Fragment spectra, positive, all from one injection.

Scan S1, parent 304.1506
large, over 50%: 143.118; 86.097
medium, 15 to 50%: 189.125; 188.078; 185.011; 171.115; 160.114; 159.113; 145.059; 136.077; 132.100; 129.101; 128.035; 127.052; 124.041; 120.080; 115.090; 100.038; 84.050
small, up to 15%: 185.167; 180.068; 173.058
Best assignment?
Ion formula probably C12H22N3O6+. Elutes at 106 s.

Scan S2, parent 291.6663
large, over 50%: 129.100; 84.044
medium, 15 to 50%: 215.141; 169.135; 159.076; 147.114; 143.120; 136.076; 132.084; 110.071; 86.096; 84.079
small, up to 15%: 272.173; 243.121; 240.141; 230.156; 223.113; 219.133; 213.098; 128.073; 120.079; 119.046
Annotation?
Small ions: 86.096 C5H12N+, 84.044 C4H6NO+. Elutes at 107 s.

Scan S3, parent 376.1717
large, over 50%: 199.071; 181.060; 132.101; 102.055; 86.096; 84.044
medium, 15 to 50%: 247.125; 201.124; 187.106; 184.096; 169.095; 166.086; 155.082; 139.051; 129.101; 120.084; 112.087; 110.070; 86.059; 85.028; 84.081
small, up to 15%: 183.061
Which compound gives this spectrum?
Ion formula probably C15H26N3O8+. (p = 0.56). Elutes at 107 s.
Fragment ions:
- 84.044 C4H6NO+
- 84.081 C5H10N+
- 85.028 C4H5O2+
- 86.096 C5H12N+
- 102.055 C4H8NO2+
- 112.087 C5H10N3+
- 129.101 C6H13N2O+
- 132.101 C6H14NO2+
- 139.051 C6H7N2O2+
- 155.082 C7H11N2O2+
- 166.086 C9H12NO2+
- 181.060 C8H9N2O3+
- 183.061 C4H11N2O6+
- 184.096 C9H14NO3+
- 199.071 C8H11N2O4+
- 201.124 C9H17N2O3+
Ranked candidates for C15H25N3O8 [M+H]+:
- 15% Glu-Asp-Leu, CC(C)CC(NC(=O)C(CC(=O)O)NC(=O)C(N)CCC(=O)O)C(=O)O
- 12% Glu-Asp-Ile, CCC(C)C(NC(=O)C(CC(=O)O)NC(=O)C(N)CCC(=O)O)C(=O)O
- 7% Asp-Glu-Leu, CC(C)CC(NC(=O)C(CCC(=O)O)NC(=O)C(N)CC(=O)O)C(=O)O
- 7% Asp-Glu-Ile, CCC(C)C(NC(=O)C(CCC(=O)O)NC(=O)C(N)CC(=O)O)C(=O)O
- 59% other

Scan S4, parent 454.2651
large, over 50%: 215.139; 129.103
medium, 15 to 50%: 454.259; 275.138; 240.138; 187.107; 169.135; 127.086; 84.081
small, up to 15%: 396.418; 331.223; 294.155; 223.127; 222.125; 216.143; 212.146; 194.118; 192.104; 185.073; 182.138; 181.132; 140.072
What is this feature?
Likely formula C21H35N5O6 ([M+H]+, ion C21H36N5O6+). A better scan would help confirm this. (p = 0.85). Elutes at 107 s.
Fragment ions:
- 84.081 C5H10N+
- 127.086 C6H11N2O+
- 129.103 C6H13N2O+
- 181.132 C8H15N5+•
- 187.107 C8H15N2O3+
- 194.118 C11H16NO2+
- 215.139 C10H19N2O3+
- 240.138 C16H18NO+
- 275.138 C15H19N2O3+
- 294.155 C13H20N5O3+
- 331.223 C16H31N2O5+
Ranked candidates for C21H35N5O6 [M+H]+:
- 18% CC(C)C(NC(=O)C1CCCN1C(=O)C(CCCCN)NC(=O)C1CCC(=O)N1)C(=O)O (in silico)
- 82% other

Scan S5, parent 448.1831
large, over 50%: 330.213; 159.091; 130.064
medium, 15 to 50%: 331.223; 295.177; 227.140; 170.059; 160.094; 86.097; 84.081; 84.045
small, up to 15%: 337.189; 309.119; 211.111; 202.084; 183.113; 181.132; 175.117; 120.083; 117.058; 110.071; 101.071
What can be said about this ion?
Ion formula probably C20H26N5O7+. A better scan would help confirm this. (p = 0.81). Elutes at 107 s.
Fragment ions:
- 84.045 C4H6NO+
- 84.081 C5H10N+
- 86.097 C5H12N+
- 101.071 C4H9N2O+
- 110.071 C5H8N3+
- 117.058 C8H7N+•
- 159.091 C10H11N2+
- 183.113 C9H15N2O2+
- 211.111 C15H15O+
- 227.140 C11H19N2O3+
- 295.177 C14H23N4O3+
- 309.119 C13H17N4O5+
Ranked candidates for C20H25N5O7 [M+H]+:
- 15% NC(=O)CCC(NC(=O)C(CC(=O)O)NC(=O)C(N)Cc1c[nH]c2ccccc12)C(=O)O
- 4% NC(=O)CC(NC(=O)C(CCC(=O)O)NC(=O)C(N)Cc1c[nH]c2ccccc12)C(=O)O
- 4% NC(=O)CCC(NC(=O)C(Cc1c[nH]c2ccccc12)NC(=O)C(N)CC(=O)O)C(=O)O
- 77% other

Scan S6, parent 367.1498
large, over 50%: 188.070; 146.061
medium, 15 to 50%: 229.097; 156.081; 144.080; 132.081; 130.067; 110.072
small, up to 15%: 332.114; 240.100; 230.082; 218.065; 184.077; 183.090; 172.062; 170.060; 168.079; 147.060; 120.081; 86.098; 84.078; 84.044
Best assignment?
Tentatively 1-beta-D-Glucopyranosyl-L-tryptophan, NC(Cc1cn(C2OC(CO)C(O)C(O)C2O)c2ccccc12)C(=O)O (C17H22N2O7, [M+H]+). Likely class: Nucleoside and nucleotide analogues. (p = 0.68). Elutes at 108 s.
Fragment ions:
- 84.044 C4H6NO+
- 120.081 C8H10N+
- 132.081 C9H10N+
- 146.061 C9H8NO+
- 156.081 C11H10N+
- 170.060 C11H8NO+
- 172.062 C10H8N2O+•
- 183.090 C9H13NO3+•
- 188.070 C11H10NO2+
- 218.065 C8H12NO6+
- 229.097 C13H13N2O2+
- 230.082 C13H12NO3+
- 240.100 C12H16O5+•
- 332.114 C17H18NO6+ loss of H2O + NH3
Ranked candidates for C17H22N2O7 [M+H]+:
- 68% 1-beta-D-Glucopyranosyl-L-tryptophan, NC(Cc1cn(C2OC(CO)C(O)C(O)C2O)c2ccccc12)C(=O)O
- 9% Tryptophan 2-C-mannoside, NC(Cc1c(C2OC(CO)C(O)C(O)C2O)[nH]c2ccccc12)C(=O)O
- 23% other

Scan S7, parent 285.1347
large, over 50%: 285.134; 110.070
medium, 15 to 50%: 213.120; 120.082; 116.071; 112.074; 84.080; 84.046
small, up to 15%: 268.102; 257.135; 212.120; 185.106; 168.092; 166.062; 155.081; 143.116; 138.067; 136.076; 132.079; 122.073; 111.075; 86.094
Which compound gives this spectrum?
Likely formula C15H16N4O2 ([M+H]+, ion C15H17N4O2+). A better scan would help confirm this. (p = 0.75). Elutes at 108 s.
Fragment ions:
- 84.080 C5H10N+
- 110.070 C5H8N3+
- 116.071 C5H10NO2+
- 136.076 C8H10NO+
- 138.067 C8H10O2+•
- 155.081 C7H11N2O2+
- 166.062 C7H8N3O2+
- 285.134 precursor
Ranked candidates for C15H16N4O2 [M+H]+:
- 28% CYCLO(-HIS-PHE), O=C1NC(Cc2cnc[nH]2)C(=O)NC1Cc1ccccc1
- 72% other

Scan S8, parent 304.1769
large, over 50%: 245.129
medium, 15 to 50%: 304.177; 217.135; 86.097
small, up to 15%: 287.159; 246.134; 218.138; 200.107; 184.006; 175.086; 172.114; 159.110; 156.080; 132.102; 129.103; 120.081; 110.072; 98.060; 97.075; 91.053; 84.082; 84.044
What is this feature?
Likely N=C(N)NCCCC1NC(=O)C(Cc2ccccc2)NC1=O or a close isomer (C15H21N5O2, [M+H]+). Likely class: Carboxylic acids and derivatives. (p = 0.76). Elutes at 110 s.
Fragment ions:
- 84.044 C4H6NO+
- 84.082 C5H10N+
- 86.097 C5H12N+
- 97.075 C5H9N2+
- 98.060 C5H8NO+
- 110.072 C5H8N3+
- 120.081 C8H10N+
- 129.103 C6H13N2O+
- 132.102 C6H14NO2+
- 175.086 C10H11N2O+
- 200.107 C13H14NO+
- 217.135 C13H17N2O+ loss of C2H5N3O
- 245.129 C14H17N2O2+ loss of CH5N3
- 304.177 precursor
Ranked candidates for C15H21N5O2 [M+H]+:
- 76% N=C(N)NCCCC1NC(=O)C(Cc2ccccc2)NC1=O
- 24% other

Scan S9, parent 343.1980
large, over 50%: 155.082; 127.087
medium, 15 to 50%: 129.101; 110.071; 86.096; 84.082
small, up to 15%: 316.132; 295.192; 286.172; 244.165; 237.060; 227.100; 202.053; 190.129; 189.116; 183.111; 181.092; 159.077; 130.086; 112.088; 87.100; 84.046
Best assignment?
Ion formula probably C15H27N4O5+. (p = 0.57). Elutes at 110 s.
Fragment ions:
- 84.082 C5H10N+
- 86.096 C5H12N+
- 110.071 C5H8N3+
- 127.087 C6H11N2O+
- 129.101 C6H13N2O+
- 130.086 C6H12NO2+
- 155.082 C7H11N2O2+
- 159.077 C6H11N2O3+
- 244.165 C11H22N3O3+ loss of C4H5NO2
Ranked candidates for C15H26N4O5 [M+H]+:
- 14% CC(C)CC(NC(=O)CNC(=O)C1CCCN1C(=O)CN)C(=O)O
- 86% other

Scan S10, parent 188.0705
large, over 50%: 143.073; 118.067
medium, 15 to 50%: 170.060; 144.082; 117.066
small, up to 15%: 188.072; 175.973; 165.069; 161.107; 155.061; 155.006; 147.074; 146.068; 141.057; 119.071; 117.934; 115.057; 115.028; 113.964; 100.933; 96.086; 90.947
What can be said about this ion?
The ion is C11H10NO2+. Some main peaks are unassigned, so the spectrum may be mixed. Elutes at 110 s.

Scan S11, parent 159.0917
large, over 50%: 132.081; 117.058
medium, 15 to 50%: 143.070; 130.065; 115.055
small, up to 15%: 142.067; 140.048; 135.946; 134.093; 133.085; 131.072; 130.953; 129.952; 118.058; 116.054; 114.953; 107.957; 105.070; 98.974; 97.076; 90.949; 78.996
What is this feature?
Likely formula C10H10N2 ([M+H]+, ion C10H11N2+). Likely class: Indoles and derivatives. A better scan would help confirm this. (p = 0.88). Elutes at 113 s.
Fragment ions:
- 105.070 C8H9+ loss of C2H2N2
- 117.058 C8H7N+•
- 130.065 C9H8N+ loss of CH3N
- 131.072 C9H9N+•
- 132.081 C9H10N+ loss of HCN
Ranked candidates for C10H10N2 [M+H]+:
- 35% 1,2,3,4-tetrahydropyrrolo[2,3-b]indole, c1ccc2c3c([nH]c2c1)NCC3
- 13% 3-(aziridin-2-yl)-1H-indole, c1ccc2c(C3CN3)c[nH]c2c1
- 7% 2-(1H-indol-3-yl)ethanimine, N=CCc1c[nH]c2ccccc12
- 45% other

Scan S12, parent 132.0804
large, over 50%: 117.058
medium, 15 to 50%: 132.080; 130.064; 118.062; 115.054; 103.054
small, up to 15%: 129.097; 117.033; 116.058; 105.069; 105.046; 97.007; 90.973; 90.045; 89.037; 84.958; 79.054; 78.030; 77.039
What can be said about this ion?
The ion is C9H10N+. A better scan would help confirm this. (p = 0.98). Elutes at 115 s.
Fragment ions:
- 77.039 C6H5+ loss of C3H5N
- 79.054 C6H7+ loss of C3H3N
- 103.054 C8H7+ loss of CH3N
- 115.054 C9H7+ loss of NH3
- 117.058 C8H7N+•
- 132.080 precursor

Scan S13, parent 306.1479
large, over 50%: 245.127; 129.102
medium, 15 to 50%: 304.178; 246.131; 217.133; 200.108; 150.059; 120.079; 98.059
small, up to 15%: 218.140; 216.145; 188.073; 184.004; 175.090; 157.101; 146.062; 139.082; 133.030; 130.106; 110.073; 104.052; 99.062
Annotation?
Ion formula probably C12H24N3O4S+. A better scan would help confirm this. Elutes at 116 s.

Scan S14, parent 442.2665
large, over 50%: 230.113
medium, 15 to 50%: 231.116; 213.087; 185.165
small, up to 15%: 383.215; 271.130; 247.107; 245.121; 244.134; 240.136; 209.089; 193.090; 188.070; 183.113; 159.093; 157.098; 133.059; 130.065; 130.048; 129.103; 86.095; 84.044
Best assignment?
Ion formula probably C20H36N5O6+. (p = 0.55). Elutes at 117 s.
Fragment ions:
- 84.044 C4H6NO+
- 129.103 C6H13N2O+
- 130.065 C9H8N+
- 157.098 C7H13N2O2+
- 183.113 C9H15N2O2+
- 185.165 C10H21N2O+
- 188.070 C11H10NO2+
- 213.087 C9H13N2O4+
- 230.113 C9H16N3O4+
- 271.130 C12H19N2O5+

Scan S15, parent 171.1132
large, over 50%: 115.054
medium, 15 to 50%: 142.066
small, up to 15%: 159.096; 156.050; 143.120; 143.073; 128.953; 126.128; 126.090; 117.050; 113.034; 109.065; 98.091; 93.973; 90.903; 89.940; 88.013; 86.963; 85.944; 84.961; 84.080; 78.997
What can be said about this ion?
The ion is C8H15N2O2+. A better scan would help confirm this. Some main peaks are unassigned, so the spectrum may be mixed. Elutes at 117 s.

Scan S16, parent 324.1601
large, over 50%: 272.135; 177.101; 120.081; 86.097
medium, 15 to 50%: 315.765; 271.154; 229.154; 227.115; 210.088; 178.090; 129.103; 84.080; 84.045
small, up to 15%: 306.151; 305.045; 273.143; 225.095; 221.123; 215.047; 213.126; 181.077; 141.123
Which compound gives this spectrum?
Ion formula probably C20H22NO3+. A better scan would help confirm this. Some main peaks are unassigned, so the spectrum may be mixed. Elutes at 118 s.

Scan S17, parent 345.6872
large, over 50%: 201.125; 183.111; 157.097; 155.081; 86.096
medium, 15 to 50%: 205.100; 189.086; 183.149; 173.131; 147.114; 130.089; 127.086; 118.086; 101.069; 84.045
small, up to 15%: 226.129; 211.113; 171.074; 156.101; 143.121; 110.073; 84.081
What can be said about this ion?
Small ions: 118.086 C5H12NO2+, 86.096 C5H12N+, 84.081 C5H10N+, 84.045 C4H6NO+. Elutes at 118 s.

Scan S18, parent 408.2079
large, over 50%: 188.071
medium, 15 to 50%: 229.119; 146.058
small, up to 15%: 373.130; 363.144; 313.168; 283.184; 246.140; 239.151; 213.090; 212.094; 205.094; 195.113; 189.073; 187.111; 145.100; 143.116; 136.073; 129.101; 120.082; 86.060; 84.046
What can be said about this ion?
Small ions: 145.100 C11H13+, 86.060 C4H8NO+. Elutes at 121 s.

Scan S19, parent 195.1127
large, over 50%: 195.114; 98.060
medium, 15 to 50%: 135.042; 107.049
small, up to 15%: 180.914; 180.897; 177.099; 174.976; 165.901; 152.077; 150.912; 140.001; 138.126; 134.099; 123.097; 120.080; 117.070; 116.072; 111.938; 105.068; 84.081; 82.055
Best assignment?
The ion is C10H15N2O2+. A better scan would help confirm this. (p = 0.92). Elutes at 124 s.
Fragment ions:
- 84.081 C5H10N+
- 98.060 C5H8NO+ loss of C5H7NO
- 107.049 C7H7O+ loss of C3H8N2O
- 117.070 C9H9+ loss of CH6N2O2
- 195.114 precursor

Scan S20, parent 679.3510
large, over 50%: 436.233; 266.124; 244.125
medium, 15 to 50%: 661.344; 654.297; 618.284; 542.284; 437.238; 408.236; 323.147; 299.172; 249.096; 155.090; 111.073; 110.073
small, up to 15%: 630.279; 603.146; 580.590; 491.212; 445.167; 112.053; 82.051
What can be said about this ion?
Ion formula probably C29H47N10O9+. A better scan would help confirm this. (p = 0.73). Elutes at 125 s.
Fragment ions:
- 244.125 C5H18N5O6+
- 618.284 C26H38N10O8+•
- 661.344 C29H45N10O8+ loss of H2O
Ranked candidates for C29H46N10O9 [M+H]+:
- 25% CC(C)CC(NC(=O)CNC(=O)C(CCC(N)=O)NC(=O)C(N)Cc1cnc[nH]1)C(=O)N1CCCC1C(=O)NC(CCC(N)=O)C(=O)O
- 4% CC(NC(=O)C(NC(=O)C(Cc1cnc[nH]1)NC(=O)C(N)CCC(N)=O)C(C)C)C(=O)N1CCCC1C(=O)NC(CCC(N)=O)C(=O)O (in silico)
- 71% other

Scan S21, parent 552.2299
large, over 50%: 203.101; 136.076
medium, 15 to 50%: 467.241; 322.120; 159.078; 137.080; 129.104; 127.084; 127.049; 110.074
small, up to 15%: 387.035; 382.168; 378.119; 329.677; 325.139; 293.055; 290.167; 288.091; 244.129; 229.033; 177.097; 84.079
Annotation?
Likely formula C24H33N5O10 ([M+H]+, ion C24H34N5O10+). Likely class: Polypeptides. A better scan would help confirm this. (p = 0.92). Elutes at 125 s.
Fragment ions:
- 136.076 C8H10NO+
- 159.078 C9H9N3+•
- 229.033 C9H9O7+
- 244.129 C10H18N3O4+
- 290.167 C21H22O+•
- 293.055 C16H9N2O4+
- 322.120 C6H20N5O10+
- 325.139 C15H21N2O6+
- 378.119 C18H20NO8+
Ranked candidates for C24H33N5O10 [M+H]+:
- 49% CC(NC(=O)C(N)CC(=O)O)C(=O)NC(Cc1ccc(O)cc1)C(=O)N1CCCC1C(=O)NC(CO)C(=O)O
- 51% other

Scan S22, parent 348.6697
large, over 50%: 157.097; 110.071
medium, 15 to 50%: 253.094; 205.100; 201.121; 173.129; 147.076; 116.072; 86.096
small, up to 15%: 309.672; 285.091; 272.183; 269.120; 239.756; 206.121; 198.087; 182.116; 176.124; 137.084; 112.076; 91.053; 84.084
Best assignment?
Small ions: 147.076 C5H11N2O3+, 86.096 C5H12N+. Elutes at 126 s.

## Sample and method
MS platform: maXis
Sample metadata: time: 72 h anaerobic incubation; medium: reinforced clostridial medium with bile salts; method: polar C18 reverse phase, positive ESI, maXis Q-ToF; extract: methanol; run type: medium control; strain: Bacteroides dorei CL03T12C01
Title: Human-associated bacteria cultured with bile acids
